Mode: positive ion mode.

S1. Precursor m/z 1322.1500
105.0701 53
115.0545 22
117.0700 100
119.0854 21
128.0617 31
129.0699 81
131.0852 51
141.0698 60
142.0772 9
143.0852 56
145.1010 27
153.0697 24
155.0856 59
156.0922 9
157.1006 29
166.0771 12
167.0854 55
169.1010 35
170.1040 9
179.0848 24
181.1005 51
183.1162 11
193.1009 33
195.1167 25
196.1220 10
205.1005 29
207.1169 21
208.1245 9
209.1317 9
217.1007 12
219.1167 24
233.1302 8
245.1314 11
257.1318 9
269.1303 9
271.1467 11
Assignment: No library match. No formula scored well. Low-mass fragments fit 169.1010 C13H13+, 157.1006 C12H13+, 155.0856 C12H11+, 145.1010 C11H13+, 143.0852 C11H11+, 141.0698 C11H9+, 131.0852 C10H11+, 129.0699 C10H9+, 119.0854 C9H11+, 117.0700 C9H9+, 115.0545 C9H7+, 105.0701 C8H9+. RT 7.7 min.

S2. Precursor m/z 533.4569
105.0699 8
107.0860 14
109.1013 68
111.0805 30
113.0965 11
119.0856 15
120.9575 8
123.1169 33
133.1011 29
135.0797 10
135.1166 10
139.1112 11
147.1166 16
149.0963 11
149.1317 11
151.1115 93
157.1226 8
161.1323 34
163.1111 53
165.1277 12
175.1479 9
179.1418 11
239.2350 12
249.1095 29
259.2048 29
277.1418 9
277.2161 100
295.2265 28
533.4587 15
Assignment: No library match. No formula scored well. Low-mass fragments fit 165.1277 C11H17O+, 161.1323 C12H17+, 157.1226 C9H17O2+, 151.1115 C10H15O+, 149.1317 C11H17+, 149.0963 C10H13O+, 147.1166 C11H15+, 135.1166 C10H15+, 133.1011 C10H13+, 123.1169 C9H15+, 119.0856 C9H11+, 113.0965 C7H13O+, 111.0805 C7H11O+, 109.1013 C8H13+, 107.0860 C8H11+, 105.0699 C8H9+. RT 7.7 min.

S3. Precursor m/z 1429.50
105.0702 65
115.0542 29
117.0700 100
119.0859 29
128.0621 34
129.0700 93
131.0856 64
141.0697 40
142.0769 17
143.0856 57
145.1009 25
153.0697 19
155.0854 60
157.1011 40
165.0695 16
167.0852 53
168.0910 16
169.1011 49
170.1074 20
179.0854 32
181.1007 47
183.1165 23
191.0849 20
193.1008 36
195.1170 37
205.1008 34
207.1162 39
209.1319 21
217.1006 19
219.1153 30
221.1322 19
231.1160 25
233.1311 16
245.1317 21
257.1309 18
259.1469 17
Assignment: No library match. No formula scored well. Low-mass fragments fit 169.1011 C13H13+, 157.1011 C12H13+, 155.0854 C12H11+, 145.1009 C11H13+, 143.0856 C11H11+, 141.0697 C11H9+, 131.0856 C10H11+, 129.0700 C10H9+, 119.0859 C9H11+, 117.0700 C9H9+, 115.0542 C9H7+, 105.0702 C8H9+. RT 7.7 min.

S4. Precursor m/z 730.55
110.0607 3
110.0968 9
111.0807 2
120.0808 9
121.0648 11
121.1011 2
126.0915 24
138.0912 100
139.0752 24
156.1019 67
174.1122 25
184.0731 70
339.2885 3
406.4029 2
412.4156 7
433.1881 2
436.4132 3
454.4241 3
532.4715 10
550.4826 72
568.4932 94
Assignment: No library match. No formula scored well. Low-mass fragments fit 174.1122 C8H16NO3+, 156.1019 C8H14NO2+, 138.0912 C8H12NO+, 126.0915 C7H12NO+, 121.0648 C8H9O+, 120.0808 C8H10N+, 110.0968 C7H12N+. RT 7.7 min.

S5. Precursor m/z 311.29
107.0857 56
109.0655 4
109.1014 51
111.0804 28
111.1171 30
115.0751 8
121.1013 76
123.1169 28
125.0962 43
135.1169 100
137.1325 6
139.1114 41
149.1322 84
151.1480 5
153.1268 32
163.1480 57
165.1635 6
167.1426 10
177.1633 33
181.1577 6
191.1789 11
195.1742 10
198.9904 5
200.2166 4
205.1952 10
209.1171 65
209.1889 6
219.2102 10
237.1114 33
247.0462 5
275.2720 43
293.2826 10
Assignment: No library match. No formula scored well. Low-mass fragments fit 111.1171 C8H15+, 111.0804 C7H11O+, 109.1014 C8H13+, 107.0857 C8H11+. RT 7.7 min.

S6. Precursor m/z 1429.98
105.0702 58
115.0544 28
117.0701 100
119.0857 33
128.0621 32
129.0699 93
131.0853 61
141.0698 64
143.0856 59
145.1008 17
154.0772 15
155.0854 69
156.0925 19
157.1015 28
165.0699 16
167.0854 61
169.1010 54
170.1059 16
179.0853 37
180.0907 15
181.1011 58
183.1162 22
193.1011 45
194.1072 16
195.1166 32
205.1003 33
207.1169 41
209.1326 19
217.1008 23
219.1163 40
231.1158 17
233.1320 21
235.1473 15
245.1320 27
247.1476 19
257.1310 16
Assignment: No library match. No formula scored well. Low-mass fragments fit 169.1010 C13H13+, 157.1015 C12H13+, 155.0854 C12H11+, 145.1008 C11H13+, 143.0856 C11H11+, 141.0698 C11H9+, 131.0853 C10H11+, 129.0699 C10H9+, 119.0857 C9H11+, 117.0701 C9H9+, 115.0544 C9H7+, 105.0702 C8H9+. RT 7.7 min.

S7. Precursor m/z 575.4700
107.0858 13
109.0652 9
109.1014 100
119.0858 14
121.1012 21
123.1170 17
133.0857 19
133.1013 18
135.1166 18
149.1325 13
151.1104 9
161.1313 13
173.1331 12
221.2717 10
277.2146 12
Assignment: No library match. No formula scored well. Low-mass fragments fit 173.1331 C13H17+, 149.1325 C11H17+, 135.1166 C10H15+, 133.1013 C10H13+, 133.0857 C6H13O3+, 123.1170 C9H15+, 119.0858 C9H11+, 109.1014 C8H13+, 109.0652 C7H9O+, 107.0858 C8H11+. Possible markers: 133.0857 (polyethylene glycol unit). RT 7.7 min.

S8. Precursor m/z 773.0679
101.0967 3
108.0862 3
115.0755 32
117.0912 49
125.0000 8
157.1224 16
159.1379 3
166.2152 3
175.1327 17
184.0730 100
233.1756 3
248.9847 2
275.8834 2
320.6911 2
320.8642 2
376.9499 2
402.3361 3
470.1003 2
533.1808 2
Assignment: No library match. No formula scored well. Low-mass fragments fit 157.1224 C9H17O2+, 117.0912 C6H13O2+, 115.0755 C6H11O2+. RT 7.8 min.

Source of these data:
The study covers: Homo sapiens, Felis catus
Instrument: qExactive
Study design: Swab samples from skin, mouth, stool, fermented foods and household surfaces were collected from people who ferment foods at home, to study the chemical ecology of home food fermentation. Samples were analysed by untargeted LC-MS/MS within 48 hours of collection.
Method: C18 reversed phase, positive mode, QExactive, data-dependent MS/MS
Extract: 70% methanol swab extract
Data set: Fermentation Festival Samples GNPS
Keywords: Fermentation
